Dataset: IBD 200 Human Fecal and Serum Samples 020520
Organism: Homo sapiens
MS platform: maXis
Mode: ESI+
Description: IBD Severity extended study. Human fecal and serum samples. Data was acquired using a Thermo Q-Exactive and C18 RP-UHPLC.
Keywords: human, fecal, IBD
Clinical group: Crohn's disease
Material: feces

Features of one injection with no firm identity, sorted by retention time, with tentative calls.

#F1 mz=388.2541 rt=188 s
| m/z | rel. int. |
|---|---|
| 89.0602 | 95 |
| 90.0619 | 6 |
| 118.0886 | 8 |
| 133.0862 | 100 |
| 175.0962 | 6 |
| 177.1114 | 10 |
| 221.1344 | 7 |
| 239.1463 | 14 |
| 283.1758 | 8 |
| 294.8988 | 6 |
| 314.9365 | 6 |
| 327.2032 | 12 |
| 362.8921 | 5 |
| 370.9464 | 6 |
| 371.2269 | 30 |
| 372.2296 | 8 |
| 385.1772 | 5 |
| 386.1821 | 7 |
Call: [M+NH4]+ of C16H34O9, probably Octaethylene glycol, OCCOCCOCCOCCOCCOCCOCCOCCO.
Peaks:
  m/z 89.0602 C4H9O2+ (*CCOCCO)
  m/z 133.0862 C6H13O3+ (*CCOCCOCCO)
  m/z 175.0962 C8H15O4+
  m/z 177.1114 C8H17O4+ (*CCOCCOCCOCCO)
  m/z 283.1758 C12H27O7+ (*OCCOCCOCCOCCOCCOCCO)
  m/z 371.2269 C16H35O9+ (loss of NH3)
Possible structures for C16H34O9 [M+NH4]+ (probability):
  Octaethylene glycol, OCCOCCOCCOCCOCCOCCOCCOCCO, p=88%
  something else, p=12%

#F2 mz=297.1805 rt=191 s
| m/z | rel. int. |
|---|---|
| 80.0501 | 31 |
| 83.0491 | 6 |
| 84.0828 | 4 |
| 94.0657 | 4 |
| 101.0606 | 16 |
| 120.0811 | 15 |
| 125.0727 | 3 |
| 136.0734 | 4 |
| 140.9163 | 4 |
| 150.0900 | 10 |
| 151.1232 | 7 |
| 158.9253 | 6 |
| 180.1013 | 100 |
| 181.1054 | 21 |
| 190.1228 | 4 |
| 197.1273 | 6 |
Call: Small ions: 151.1232 C9H15N2+, 120.0811 C8H10N+, 83.0491 C5H7O+, 80.0501 C5H6N+. Commonly read as 120.0811 (phenylalanine immonium), though other structures fit. Ranked ion formulas (unconfirmed): C15H25N2O4+ 0.11. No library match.

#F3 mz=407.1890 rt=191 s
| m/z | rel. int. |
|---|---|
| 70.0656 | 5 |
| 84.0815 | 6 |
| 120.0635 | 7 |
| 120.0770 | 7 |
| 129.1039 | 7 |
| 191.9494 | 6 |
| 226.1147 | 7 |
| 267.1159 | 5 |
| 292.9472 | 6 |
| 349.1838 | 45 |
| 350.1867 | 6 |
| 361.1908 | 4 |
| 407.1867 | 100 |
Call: Small ions: 84.0815 C5H10N+, 70.0656 C4H8N+. No confident formula. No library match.

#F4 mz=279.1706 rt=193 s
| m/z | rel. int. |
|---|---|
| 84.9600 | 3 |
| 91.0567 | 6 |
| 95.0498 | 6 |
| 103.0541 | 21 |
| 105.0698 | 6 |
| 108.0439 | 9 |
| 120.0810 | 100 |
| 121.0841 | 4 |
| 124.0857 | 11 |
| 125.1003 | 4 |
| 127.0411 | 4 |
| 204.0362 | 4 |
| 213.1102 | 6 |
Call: [M+H]+ of C15H22N2O3; a weak lead is 2-[[(2S)-2-amino-3-phenylpropanoyl]amino]hexanoic acid, CCCCC(NC(=O)C(N)Cc1ccccc1)C(=O)O or something close to it.
Peaks:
  m/z 95.0498 C6H7O+
  m/z 103.0541 C8H7+
  m/z 105.0698 C8H9+
  m/z 108.0439 C6H6NO+
  m/z 120.0810 C8H10N+

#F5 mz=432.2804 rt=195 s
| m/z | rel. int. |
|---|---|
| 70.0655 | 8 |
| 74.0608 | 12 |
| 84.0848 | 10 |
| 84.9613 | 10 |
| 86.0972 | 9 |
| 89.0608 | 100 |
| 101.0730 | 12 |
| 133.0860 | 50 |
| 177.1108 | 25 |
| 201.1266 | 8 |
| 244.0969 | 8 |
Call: Best ion formula, uncertain: C18H42NO10+. A better scan would help confirm this.

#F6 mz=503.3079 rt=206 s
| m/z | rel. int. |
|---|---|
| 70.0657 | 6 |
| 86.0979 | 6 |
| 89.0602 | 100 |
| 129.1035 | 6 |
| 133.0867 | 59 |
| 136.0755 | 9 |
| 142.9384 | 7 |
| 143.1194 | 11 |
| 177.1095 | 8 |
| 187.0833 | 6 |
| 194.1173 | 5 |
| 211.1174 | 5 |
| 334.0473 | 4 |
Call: [M+H]+ of C22H46O12; best candidate, uncertain: undecaethylene glycol, OCCOCCOCCOCCOCCOCCOCCOCCOCCOCCOCCO.
Peaks:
  m/z 89.0602 C4H9O2+
  m/z 133.0867 C6H13O3+
  m/z 211.1174 C8H19O6+
Possible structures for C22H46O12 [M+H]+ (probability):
  undecaethylene glycol, OCCOCCOCCOCCOCCOCCOCCOCCOCCOCCOCCO, p=64%
  something else, p=36%

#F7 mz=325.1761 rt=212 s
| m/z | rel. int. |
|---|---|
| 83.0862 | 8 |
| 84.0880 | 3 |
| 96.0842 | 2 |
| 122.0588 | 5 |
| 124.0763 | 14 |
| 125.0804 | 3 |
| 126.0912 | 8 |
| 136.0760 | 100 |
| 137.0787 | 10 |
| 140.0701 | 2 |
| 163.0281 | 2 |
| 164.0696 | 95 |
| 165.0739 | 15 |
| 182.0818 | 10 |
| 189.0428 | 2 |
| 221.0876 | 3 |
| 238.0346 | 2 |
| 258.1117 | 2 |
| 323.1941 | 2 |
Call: Best ion formula, uncertain: C16H25N2O5+. The call may need more than this one scan.
Peaks:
  m/z 83.0862 C6H11+
  m/z 124.0763 C7H10NO+
  m/z 126.0912 C7H12NO+
  m/z 136.0760 C8H10NO+
  m/z 182.0818 C9H12NO3+

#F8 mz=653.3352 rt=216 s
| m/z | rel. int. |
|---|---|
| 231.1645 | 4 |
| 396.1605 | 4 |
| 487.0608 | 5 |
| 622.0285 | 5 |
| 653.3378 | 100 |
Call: Best ion formula, uncertain: C33H50N4NaO6S+.

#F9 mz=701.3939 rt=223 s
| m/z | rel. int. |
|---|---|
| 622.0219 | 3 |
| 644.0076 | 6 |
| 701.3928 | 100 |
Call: Ion formula C30H62NaO16+; adduct and structure open. This ion alone may not settle the call.

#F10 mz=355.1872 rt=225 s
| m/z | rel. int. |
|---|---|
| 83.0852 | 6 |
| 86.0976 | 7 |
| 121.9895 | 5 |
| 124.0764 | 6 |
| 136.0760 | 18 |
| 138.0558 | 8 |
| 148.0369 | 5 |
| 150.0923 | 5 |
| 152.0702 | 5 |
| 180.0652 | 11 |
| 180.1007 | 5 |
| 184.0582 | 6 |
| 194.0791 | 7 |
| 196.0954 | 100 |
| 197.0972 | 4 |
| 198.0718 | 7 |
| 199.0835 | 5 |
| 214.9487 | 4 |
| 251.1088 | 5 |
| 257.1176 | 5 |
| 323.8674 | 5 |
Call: Small ions: 136.0760 C8H10NO+, 124.0764 C7H10NO+, 83.0852 C6H11+. Commonly read as 136.0760 (tyrosine immonium), though other structures fit. No confident formula. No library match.

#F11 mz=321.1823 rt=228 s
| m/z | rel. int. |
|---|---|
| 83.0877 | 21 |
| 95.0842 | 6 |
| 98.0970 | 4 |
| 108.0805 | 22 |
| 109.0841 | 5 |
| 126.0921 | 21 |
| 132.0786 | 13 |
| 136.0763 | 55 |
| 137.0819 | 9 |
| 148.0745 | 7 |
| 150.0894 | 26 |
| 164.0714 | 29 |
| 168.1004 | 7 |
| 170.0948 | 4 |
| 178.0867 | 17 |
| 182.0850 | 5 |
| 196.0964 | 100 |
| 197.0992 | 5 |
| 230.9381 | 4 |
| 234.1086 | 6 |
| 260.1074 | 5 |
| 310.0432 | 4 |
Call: Best ion formula, uncertain: C17H25N2O4+. The call may need more than this one scan.
Peaks:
  m/z 98.0970 C6H12N+
  m/z 108.0805 C7H10N+
  m/z 126.0921 C7H12NO+
  m/z 136.0763 C8H10NO+
  m/z 164.0714 C9H10NO2+
  m/z 178.0867 C10H12NO2+
  m/z 196.0964 C10H14NO3+

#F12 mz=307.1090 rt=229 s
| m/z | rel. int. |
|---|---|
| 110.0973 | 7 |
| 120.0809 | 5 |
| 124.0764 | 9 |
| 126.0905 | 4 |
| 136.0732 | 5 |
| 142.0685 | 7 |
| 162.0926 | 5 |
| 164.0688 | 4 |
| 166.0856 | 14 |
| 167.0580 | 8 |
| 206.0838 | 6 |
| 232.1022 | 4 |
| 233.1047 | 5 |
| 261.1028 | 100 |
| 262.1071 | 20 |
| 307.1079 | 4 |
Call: C18H15N2O3+; most likely C18H14N2O3 as [M+H]+. No structure assigned.
Peaks:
  m/z 120.0809 C8H10N+
  m/z 261.1028 C17H13N2O+ (loss of CH2O2)
  m/z 307.1079 C18H15N2O3+ precursor
Possible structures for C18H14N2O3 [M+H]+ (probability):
  O=c1c2c(cc3n1Cc1cc4ccccc4nc1-3)CC(O)OC2, p=6%
  CC(C(=O)O)c1c2ccccc2n2c1[nH]c(=O)c1ccccc12 (in silico), p=4%
  something else, p=90%

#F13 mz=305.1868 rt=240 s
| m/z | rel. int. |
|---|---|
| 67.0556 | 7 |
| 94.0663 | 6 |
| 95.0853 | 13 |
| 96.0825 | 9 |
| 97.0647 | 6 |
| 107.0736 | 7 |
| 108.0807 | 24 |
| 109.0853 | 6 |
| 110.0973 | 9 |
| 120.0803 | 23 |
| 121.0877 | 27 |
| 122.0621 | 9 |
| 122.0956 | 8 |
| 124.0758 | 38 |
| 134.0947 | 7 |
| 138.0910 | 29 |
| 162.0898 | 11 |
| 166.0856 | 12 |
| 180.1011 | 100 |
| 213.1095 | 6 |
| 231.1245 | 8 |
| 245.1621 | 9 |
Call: Best ion formula, uncertain: C17H25N2O3+.
Peaks:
  m/z 95.0853 C7H11+
  m/z 97.0647 C6H9O+
  m/z 108.0807 C7H10N+
  m/z 110.0973 C7H12N+
  m/z 120.0803 C8H10N+
  m/z 121.0877 C8H11N+•
  m/z 122.0956 C8H12N+
  m/z 124.0758 C7H10NO+
  m/z 138.0910 C8H12NO+
  m/z 166.0856 C9H12NO2+
  m/z 180.1011 C10H14NO2+

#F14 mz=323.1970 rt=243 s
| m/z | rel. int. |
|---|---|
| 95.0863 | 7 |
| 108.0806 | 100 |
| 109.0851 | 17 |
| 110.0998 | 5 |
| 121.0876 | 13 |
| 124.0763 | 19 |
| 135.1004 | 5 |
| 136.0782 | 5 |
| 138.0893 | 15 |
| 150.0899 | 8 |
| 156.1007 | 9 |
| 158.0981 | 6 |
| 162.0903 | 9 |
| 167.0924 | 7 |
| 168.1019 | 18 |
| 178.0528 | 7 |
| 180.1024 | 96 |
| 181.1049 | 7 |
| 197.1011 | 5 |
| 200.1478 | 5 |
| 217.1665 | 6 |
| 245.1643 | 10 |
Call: Best ion formula, uncertain: C17H27N2O4+. This ion alone may not settle the call.
Peaks:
  m/z 95.0863 C7H11+
  m/z 108.0806 C7H10N+
  m/z 124.0763 C7H10NO+
  m/z 168.1019 C9H14NO2+
  m/z 180.1024 C10H14NO2+
  m/z 245.1643 C15H21N2O+ (loss of C2H6O3)

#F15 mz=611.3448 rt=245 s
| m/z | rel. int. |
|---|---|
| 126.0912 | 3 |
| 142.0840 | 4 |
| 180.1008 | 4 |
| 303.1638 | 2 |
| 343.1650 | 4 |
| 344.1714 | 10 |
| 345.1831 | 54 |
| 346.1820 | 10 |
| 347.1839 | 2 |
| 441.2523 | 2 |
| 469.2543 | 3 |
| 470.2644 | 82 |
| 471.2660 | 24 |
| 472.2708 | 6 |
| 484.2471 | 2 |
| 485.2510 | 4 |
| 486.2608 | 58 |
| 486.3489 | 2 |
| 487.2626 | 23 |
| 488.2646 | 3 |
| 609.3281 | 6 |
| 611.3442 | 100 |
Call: Best ion formula, uncertain: C33H47N4O7+. A better scan would help confirm this.
Peaks:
  m/z 343.1650 C19H23N2O4+
  m/z 344.1714 C16H26NO7+
  m/z 345.1831 C22H23N3O+•
  m/z 346.1820 C23H24NO2+
  m/z 470.2644 C26H36N3O5+
  m/z 486.2608 C26H36N3O6+
  m/z 611.3442 C33H47N4O7+ precursor

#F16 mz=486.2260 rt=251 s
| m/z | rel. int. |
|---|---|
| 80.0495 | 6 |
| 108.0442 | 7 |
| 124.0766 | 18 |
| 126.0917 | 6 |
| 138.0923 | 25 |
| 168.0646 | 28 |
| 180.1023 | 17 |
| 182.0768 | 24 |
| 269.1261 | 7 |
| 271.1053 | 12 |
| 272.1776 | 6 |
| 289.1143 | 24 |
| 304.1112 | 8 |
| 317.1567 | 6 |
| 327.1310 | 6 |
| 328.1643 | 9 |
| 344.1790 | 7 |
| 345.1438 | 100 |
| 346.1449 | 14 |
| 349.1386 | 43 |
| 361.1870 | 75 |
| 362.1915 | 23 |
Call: Small ions: 126.0917 C7H12NO+, 80.0495 C5H6N+. No confident formula. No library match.

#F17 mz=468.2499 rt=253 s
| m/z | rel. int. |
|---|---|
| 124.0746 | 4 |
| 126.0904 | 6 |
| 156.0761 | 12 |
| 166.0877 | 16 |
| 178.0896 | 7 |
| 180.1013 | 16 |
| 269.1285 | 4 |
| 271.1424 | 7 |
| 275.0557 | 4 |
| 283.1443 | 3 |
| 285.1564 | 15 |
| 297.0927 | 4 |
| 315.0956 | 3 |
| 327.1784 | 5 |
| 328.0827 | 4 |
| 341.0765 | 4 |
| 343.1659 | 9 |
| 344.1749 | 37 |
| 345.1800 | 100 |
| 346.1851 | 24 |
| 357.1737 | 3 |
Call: Best ion formula, uncertain: C26H34N3O5+.
Peaks:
  m/z 156.0761 C6H10N3O2+
  m/z 180.1013 C10H14NO2+
  m/z 285.1564 C14H23NO5+•
  m/z 343.1659 C19H23N2O4+
  m/z 345.1800 C19H25N2O4+

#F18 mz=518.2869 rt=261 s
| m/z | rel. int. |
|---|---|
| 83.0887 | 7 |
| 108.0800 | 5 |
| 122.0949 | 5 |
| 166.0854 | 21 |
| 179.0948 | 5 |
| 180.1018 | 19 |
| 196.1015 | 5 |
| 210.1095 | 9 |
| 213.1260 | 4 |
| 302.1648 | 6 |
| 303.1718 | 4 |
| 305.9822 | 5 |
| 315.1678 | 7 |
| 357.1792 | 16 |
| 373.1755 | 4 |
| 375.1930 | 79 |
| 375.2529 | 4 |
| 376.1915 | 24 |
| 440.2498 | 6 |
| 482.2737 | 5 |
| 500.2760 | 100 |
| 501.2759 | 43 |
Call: Neutral losses: H2O to 500.2760. Small ions: 108.0800 C7H10N+. No confident formula. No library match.

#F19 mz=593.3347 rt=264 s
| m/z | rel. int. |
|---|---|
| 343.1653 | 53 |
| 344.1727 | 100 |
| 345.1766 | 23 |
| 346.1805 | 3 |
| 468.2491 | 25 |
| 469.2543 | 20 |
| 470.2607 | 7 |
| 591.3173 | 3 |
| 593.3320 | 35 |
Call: C33H45N4O6+; most likely C33H44N4O6 as [M+H]+. No structure assigned. Class: Tetrapyrroles and derivatives.
Peaks:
  m/z 343.1653 C19H23N2O4+
  m/z 344.1727 C19H24N2O4+•
  m/z 468.2491 C26H34N3O5+
  m/z 593.3320 C33H45N4O6+ precursor
Possible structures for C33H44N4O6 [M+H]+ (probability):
  CCC1=C(C)C(=O)NC1CC1=NC(=Cc2[nH]c(CC3NC(=O)C(CC)C3C)c(C)c2CCC(=O)O)C(CCC(=O)O)=C1C (in silico), p=12%
  CCC=C(C)C(Cc1[nH]c(C=C2N=C(CC3NC(=O)C(C)=C3CC)C(C)=C2CCC(=O)O)c(CCC(=O)O)c1C)NC=O, p=4%
  something else, p=84%

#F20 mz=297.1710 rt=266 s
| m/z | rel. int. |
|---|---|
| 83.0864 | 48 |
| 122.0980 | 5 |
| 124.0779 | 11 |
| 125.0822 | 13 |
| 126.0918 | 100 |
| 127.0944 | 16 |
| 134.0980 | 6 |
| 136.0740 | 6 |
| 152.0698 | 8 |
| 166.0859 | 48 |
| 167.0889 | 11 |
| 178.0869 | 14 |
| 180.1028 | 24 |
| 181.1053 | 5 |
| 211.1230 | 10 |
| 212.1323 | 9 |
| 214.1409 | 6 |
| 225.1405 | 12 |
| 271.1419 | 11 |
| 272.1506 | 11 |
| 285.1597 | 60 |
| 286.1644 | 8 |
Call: Small ions: 126.0918 C7H12NO+, 125.0822 C5H9N4+. No confident formula. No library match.

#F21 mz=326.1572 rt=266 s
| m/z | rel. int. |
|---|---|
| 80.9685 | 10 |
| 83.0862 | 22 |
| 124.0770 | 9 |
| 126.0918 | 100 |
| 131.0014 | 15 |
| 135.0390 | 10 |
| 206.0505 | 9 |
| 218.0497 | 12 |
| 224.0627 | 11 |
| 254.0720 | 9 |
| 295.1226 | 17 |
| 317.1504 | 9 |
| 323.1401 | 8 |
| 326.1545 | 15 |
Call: Small ions: 126.0918 C7H12NO+, 83.0862 C6H11+. No confident formula. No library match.

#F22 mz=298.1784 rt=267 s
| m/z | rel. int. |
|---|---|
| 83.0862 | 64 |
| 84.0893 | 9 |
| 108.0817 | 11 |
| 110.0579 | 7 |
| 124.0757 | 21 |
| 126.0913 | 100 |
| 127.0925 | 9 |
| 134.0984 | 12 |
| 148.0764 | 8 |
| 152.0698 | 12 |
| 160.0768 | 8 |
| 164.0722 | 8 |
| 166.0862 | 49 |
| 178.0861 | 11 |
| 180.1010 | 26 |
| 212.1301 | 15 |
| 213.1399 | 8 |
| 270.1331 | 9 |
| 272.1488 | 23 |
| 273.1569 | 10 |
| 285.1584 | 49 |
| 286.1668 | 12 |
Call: Small ions: 126.0913 C7H12NO+, 124.0757 C7H10NO+, 83.0862 C6H11+. No confident formula. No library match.
